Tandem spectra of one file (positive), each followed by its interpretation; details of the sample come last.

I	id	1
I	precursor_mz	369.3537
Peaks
m/z 81.0696 intensidad 177 "C6H9+"
m/z 91.0543 intensidad 194 "C7H7+"
m/z 93.0700 intensidad 336 "C7H9+"
m/z 95.0854 intensidad 494 "C7H11+"
m/z 97.1018 intensidad 77 "C7H13+"
m/z 105.0701 intensidad 316 "C8H9+"
m/z 107.0871 intensidad 215
m/z 109.1010 intensidad 350 "C8H13+"
m/z 119.0858 intensidad 364 "C9H11+"
m/z 121.1013 intensidad 299 "C9H13+"
m/z 123.1174 intensidad 132 "C9H15+"
m/z 133.1018 intensidad 477 "C10H13+"
m/z 135.1179 intensidad 523 "C10H15+"
m/z 137.1329 intensidad 104 "C10H17+"
m/z 145.1026 intensidad 125 "C11H13+"
m/z 147.1172 intensidad 913 "C11H15+"
m/z 148.1211 intensidad 163
m/z 149.1326 intensidad 467 "C11H17+"
m/z 150.1362 intensidad 119
m/z 159.1172 intensidad 120 "C12H15+"
m/z 161.1350 intensidad 999
m/z 162.1378 intensidad 139
m/z 163.1493 intensidad 117 "C12H19+"
m/z 173.1323 intensidad 90 "C13H17+"
m/z 175.1486 intensidad 429 "C13H19+"
m/z 187.1487 intensidad 102 "C14H19+"
m/z 189.1627 intensidad 130
m/z 201.1655 intensidad 295 "C15H21+"
m/z 203.1807 intensidad 179 "C15H23+"
m/z 215.1816 intensidad 312 "C16H23+"
m/z 217.1985 intensidad 86
m/z 229.1971 intensidad 116 "C17H25+"
m/z 243.2129 intensidad 206 "C18H27+"
m/z 259.2419 intensidad 160 "C19H31+"
m/z 287.2758 intensidad 87 "C21H35+ (loss of C6H10)"
m/z 369.3526 intensidad 581 "C27H45+ (precursor)"
END
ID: Ion formula C27H45+; adduct and structure open. Estimated probability 1.00. Observed at 463 s.

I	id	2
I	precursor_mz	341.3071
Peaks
m/z 77.0377 intensidad 46
m/z 81.0691 intensidad 257 "C6H9+"
m/z 83.0857 intensidad 53 "C6H11+"
m/z 91.0538 intensidad 54 "C7H7+"
m/z 93.0688 intensidad 56
m/z 95.0859 intensidad 605 "C7H11+"
m/z 97.1039 intensidad 96
m/z 98.9812 intensidad 41
m/z 105.0684 intensidad 56
m/z 106.0741 intensidad 57
m/z 109.1015 intensidad 465 "C8H13+"
m/z 111.1175 intensidad 42 "C8H15+"
m/z 119.0863 intensidad 54 "C9H11+"
m/z 121.1059 intensidad 70
m/z 123.1177 intensidad 152 "C9H15+"
m/z 135.1179 intensidad 73 "C10H15+"
m/z 137.1341 intensidad 51
m/z 138.9687 intensidad 43
m/z 147.1182 intensidad 48 "C11H15+"
m/z 163.1474 intensidad 48
m/z 173.1352 intensidad 44
m/z 227.2013 intensidad 86 "C14H27O2+"
m/z 281.0500 intensidad 82
m/z 282.2817 intensidad 51
m/z 283.0477 intensidad 47
m/z 284.2960 intensidad 999
m/z 285.3009 intensidad 237
END
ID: Ion formula probably C21H41O3+. Estimated probability 0.51. Observed at 460 s.

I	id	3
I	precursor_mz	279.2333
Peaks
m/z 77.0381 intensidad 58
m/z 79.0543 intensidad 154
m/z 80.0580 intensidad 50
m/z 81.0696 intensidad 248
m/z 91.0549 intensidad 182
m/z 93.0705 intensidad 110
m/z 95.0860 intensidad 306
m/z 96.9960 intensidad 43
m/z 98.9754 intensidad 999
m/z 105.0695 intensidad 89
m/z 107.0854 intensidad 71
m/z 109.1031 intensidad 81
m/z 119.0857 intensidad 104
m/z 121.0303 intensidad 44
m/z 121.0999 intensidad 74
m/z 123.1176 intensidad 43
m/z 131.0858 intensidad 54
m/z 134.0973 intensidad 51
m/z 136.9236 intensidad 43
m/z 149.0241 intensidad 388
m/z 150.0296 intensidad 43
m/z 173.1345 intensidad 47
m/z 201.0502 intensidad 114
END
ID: Ion formula C18H31O2+; adduct and structure open. Much of the strong signal is not assigned to this ion. Observed at 464 s.

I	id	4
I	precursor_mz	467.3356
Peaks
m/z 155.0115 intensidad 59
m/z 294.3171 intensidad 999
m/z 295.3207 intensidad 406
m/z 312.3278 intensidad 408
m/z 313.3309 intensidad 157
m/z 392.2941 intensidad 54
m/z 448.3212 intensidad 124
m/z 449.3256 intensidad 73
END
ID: Likely the lipid LPE O-18:1 (C23H48NO6P, [M+H]+). The selected precursor is its M+1 isotope peak. Estimated probability 0.89. Observed at 458 s.

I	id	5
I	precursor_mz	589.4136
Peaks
m/z 145.0291 intensidad 140 "C9H5O2+"
m/z 177.0553 intensidad 999 "C10H9O3+"
m/z 178.0589 intensidad 122
m/z 411.3649 intensidad 180 "C29H47O+"
m/z 412.3673 intensidad 54
m/z 589.4142 intensidad 70 "C35H57O7+ (precursor)"
END
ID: Likely formula C35H56O7 ([M+H]+, ion C35H57O7+). Estimated probability 0.73. Observed at 458 s.
Possible structures for C35H56O7 [M+H]+ (probability): COc1cc(C=CC(=O)OCC2COC(=O)CCCCCCCCCCCCCCCCCCCCCO2)ccc1O (0.40); other (0.60)

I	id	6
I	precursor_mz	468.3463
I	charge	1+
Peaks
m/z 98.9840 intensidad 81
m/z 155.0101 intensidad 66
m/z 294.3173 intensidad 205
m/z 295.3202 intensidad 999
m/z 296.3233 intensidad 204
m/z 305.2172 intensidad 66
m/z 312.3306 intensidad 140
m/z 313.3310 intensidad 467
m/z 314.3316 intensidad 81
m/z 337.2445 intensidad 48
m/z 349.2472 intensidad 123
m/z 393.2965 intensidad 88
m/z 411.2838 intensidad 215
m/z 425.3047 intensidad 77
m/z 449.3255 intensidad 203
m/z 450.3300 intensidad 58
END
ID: Ion formula C23H51NO6P+; adduct and structure open. Observed at 460 s.

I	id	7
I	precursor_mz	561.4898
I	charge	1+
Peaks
m/z 145.0288 intensidad 213 "C9H5O2+"
m/z 177.0553 intensidad 999 "C10H9O3+"
m/z 178.0582 intensidad 120
m/z 561.4898 intensidad 150 "C36H65O4+ (precursor)"
END
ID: Ion formula probably C36H65O4+. A better scan would help confirm this. Estimated probability 0.88. The spectrum may be mixed. Observed at 472 s.

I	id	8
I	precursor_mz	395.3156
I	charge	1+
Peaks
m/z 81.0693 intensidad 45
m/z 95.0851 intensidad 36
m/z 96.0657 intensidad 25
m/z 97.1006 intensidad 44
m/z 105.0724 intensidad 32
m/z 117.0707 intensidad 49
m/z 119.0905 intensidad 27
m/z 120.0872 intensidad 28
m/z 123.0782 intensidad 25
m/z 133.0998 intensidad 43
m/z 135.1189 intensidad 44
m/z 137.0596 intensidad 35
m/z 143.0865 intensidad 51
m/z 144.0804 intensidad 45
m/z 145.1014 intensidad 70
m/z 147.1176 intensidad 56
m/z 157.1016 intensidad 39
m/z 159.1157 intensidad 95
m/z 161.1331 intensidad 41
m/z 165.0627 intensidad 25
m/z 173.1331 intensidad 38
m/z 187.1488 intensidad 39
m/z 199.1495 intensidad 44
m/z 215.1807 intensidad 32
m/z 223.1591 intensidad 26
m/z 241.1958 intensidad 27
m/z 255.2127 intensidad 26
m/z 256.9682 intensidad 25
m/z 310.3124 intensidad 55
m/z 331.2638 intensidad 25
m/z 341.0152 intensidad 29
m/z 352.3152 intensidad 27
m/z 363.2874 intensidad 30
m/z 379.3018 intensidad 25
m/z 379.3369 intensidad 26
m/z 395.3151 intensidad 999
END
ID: Precursor loses CH4O to 363.2874. By mass alone: 173.1331 C13H17+, 161.1331 C12H17+, 157.1016 C12H13+, 147.1176 C11H15+, 145.1014 C11H13+, 143.0865 C11H11+, 117.0707 C9H9+, 97.1006 C7H13+. Formula candidates: C22H44NaO4+ (score 0.49, explains 80%). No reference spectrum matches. Observed at 460 s.

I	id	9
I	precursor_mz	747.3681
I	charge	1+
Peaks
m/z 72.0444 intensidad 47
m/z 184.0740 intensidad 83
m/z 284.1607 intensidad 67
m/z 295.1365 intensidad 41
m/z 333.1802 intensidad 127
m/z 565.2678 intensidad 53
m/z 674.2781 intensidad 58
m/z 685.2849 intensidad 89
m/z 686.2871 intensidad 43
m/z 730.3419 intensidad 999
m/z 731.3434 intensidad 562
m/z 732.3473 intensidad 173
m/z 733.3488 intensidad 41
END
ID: Precursor loses NH3 to 730.3419. Formula candidates: C37H55N4O10S+ (score 0.16, explains 95%); C45H51N2O8+ (score 0.12, explains 95%); C43H53F2N2O5S+ (score 0.10, explains 95%). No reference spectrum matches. Observed at 469 s.

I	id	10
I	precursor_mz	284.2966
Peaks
m/z 72.0439 intensidad 27 "C3H6NO+"
m/z 91.0539 intensidad 8
m/z 95.0863 intensidad 8 "C7H11+"
m/z 102.0914 intensidad 25 "C5H12NO+"
m/z 102.9683 intensidad 5
m/z 116.1069 intensidad 63 "C6H14NO+"
m/z 117.1113 intensidad 7
m/z 130.1225 intensidad 37 "C7H16NO+"
m/z 144.1391 intensidad 17 "C8H18NO+"
m/z 158.1596 intensidad 6
m/z 159.1159 intensidad 5
m/z 200.2055 intensidad 7
m/z 208.0382 intensidad 5
m/z 284.2963 intensidad 999 "C18H38NO+ (precursor)"
END
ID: Ion formula probably C18H38NO+. A better scan would help confirm this. Estimated probability 0.84. Observed at 458 s.

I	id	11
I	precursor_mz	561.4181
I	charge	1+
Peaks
m/z 117.0334 intensidad 43 "C8H5O+"
m/z 145.0289 intensidad 265 "C9H5O2+"
m/z 177.0553 intensidad 999 "C10H9O3+"
m/z 178.0586 intensidad 125
END
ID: Ion formula probably C34H57O6+. Class: Cinnamic acids and derivatives. Estimated probability 0.87. Observed at 468 s.

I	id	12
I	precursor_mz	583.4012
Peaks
m/z 97.0638 intensidad 36 "C4H10NaO+"
m/z 119.0850 intensidad 29 "C9H11+"
m/z 123.1166 intensidad 71 "C9H15+"
m/z 131.0865 intensidad 36 "C10H11+"
m/z 133.0995 intensidad 26
m/z 135.0806 intensidad 26 "C9H11O+"
m/z 139.1139 intensidad 26
m/z 147.1164 intensidad 27 "C11H15+"
m/z 155.0103 intensidad 52
m/z 159.1197 intensidad 32
m/z 163.1497 intensidad 28 "C12H19+"
m/z 171.1161 intensidad 28
m/z 173.1307 intensidad 30
m/z 175.1472 intensidad 49
m/z 183.1167 intensidad 39 "C14H15+"
m/z 187.1478 intensidad 28 "C14H19+"
m/z 189.1641 intensidad 32 "C14H21+"
m/z 195.1451 intensidad 30
m/z 199.1488 intensidad 34 "C15H19+"
m/z 230.1270 intensidad 34
m/z 277.2142 intensidad 26 "C16H30NaO2+"
m/z 285.2279 intensidad 35
m/z 293.2411 intensidad 39
m/z 303.2334 intensidad 32 "C20H31O2+"
m/z 319.2681 intensidad 45
m/z 397.3705 intensidad 416 "C25H49O3+"
m/z 398.3730 intensidad 229
m/z 399.3708 intensidad 37
m/z 403.2890 intensidad 30
m/z 410.3682 intensidad 43
m/z 519.4242 intensidad 32
m/z 549.4667 intensidad 45
m/z 568.4530 intensidad 32
m/z 568.5099 intensidad 31
m/z 569.4546 intensidad 40
m/z 583.4004 intensidad 999 "C34H56NaO6+ (precursor)"
END
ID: Likely formula C34H56O6 ([M+Na]+, ion C34H56NaO6+). Another ion of the same compound would help confirm this. Estimated probability 0.81. Observed at 470 s.

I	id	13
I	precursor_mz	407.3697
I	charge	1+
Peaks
m/z 93.0699 intensidad 241 "C7H9+"
m/z 95.0859 intensidad 519 "C7H11+"
m/z 97.1018 intensidad 277 "C7H13+"
m/z 105.0705 intensidad 388 "C8H9+"
m/z 107.0862 intensidad 649 "C8H11+"
m/z 109.1013 intensidad 695 "C8H13+"
m/z 119.0864 intensidad 754 "C9H11+"
m/z 121.1022 intensidad 603 "C9H13+"
m/z 131.0853 intensidad 297 "C10H11+"
m/z 133.1018 intensidad 723 "C10H13+"
m/z 135.1166 intensidad 436 "C10H15+"
m/z 145.1016 intensidad 626 "C11H13+"
m/z 147.1179 intensidad 779 "C11H15+"
m/z 149.1332 intensidad 883 "C11H17+"
m/z 151.0755 intensidad 837
m/z 159.1178 intensidad 730 "C12H15+"
m/z 161.1339 intensidad 787 "C12H17+"
m/z 163.1484 intensidad 404 "C12H19+"
m/z 173.1354 intensidad 697
m/z 175.1487 intensidad 870 "C13H19+"
m/z 177.1646 intensidad 436 "C13H21+"
m/z 185.1344 intensidad 264
m/z 187.1509 intensidad 696
m/z 189.1638 intensidad 597 "C14H21+"
m/z 190.1678 intensidad 239
m/z 191.1810 intensidad 271 "C14H23+"
m/z 199.1483 intensidad 319 "C15H19+"
m/z 201.1648 intensidad 577 "C15H21+"
m/z 203.1070 intensidad 471
m/z 203.1825 intensidad 999
m/z 215.1789 intensidad 234 "C16H23+"
m/z 217.1970 intensidad 468 "C16H25+"
m/z 229.1977 intensidad 345
m/z 243.2115 intensidad 242 "C18H27+"
m/z 297.2600 intensidad 286 "C22H33+"
m/z 407.3704 intensidad 946 "C30H47+ (precursor)"
END
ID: Ion formula probably C30H47+. This spectrum alone may not be enough to confirm it. Estimated probability 0.79. Observed at 462 s.

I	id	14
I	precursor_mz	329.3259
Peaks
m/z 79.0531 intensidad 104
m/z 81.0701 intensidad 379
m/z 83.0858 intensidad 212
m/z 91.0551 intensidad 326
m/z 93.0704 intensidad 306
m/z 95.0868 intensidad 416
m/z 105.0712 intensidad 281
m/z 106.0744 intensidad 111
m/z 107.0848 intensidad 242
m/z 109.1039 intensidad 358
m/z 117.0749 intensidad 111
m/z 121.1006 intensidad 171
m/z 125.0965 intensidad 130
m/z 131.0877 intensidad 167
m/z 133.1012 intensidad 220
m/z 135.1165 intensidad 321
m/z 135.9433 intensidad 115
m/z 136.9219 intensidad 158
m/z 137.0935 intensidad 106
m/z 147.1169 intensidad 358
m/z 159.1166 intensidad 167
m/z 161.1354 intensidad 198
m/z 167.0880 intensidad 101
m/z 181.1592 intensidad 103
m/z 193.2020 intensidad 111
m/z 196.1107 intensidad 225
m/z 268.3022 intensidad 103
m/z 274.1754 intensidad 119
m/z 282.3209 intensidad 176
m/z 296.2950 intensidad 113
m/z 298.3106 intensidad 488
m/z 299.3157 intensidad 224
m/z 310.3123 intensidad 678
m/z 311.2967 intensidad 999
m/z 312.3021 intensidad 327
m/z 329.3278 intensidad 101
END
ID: Likely formula C20H41NO2 ([M+H]+, ion C20H42NO2+). The selected precursor is its M+1 isotope peak. Estimated probability 0.93. Observed at 467 s.

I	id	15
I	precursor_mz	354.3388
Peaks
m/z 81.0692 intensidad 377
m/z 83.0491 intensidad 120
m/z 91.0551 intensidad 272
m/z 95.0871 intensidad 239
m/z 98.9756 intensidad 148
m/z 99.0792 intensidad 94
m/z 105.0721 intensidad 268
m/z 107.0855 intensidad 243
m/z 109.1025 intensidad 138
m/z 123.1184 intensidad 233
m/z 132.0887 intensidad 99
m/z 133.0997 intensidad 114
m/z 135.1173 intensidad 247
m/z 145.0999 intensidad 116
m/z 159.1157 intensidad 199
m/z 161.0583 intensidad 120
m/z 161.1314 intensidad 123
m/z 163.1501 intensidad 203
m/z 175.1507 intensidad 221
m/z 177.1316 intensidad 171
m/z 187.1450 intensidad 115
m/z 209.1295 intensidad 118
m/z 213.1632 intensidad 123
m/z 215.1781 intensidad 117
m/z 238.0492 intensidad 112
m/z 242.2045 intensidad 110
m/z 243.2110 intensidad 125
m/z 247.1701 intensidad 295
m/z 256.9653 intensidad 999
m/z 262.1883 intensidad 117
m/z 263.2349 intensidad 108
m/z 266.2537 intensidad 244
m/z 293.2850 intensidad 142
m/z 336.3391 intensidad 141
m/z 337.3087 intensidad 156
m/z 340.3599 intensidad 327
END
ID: Ion formula probably C22H44NO2+. This spectrum alone may not be enough to confirm it. Much of the strong signal is not assigned to this ion. Observed at 470 s.

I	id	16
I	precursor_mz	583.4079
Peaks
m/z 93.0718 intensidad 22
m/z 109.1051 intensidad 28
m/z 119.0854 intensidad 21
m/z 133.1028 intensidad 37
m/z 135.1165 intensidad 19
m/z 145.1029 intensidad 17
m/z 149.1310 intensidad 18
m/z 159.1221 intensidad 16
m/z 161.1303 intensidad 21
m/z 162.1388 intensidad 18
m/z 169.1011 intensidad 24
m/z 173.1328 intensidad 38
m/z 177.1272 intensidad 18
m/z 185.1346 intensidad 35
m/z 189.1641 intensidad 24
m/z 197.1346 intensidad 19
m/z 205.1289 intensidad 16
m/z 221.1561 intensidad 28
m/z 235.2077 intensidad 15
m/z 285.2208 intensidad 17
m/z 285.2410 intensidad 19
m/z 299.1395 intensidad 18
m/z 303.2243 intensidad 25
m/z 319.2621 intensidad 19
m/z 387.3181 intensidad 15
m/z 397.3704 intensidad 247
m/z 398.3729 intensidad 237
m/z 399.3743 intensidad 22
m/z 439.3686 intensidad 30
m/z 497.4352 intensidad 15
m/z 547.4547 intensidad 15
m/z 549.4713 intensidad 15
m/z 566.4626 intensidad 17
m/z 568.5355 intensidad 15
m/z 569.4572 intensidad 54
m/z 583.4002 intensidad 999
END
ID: By mass alone: 173.1328 C13H17+, 169.1011 C13H13+, 119.0854 C9H11+. No formula scored well. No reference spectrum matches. Observed at 468 s.

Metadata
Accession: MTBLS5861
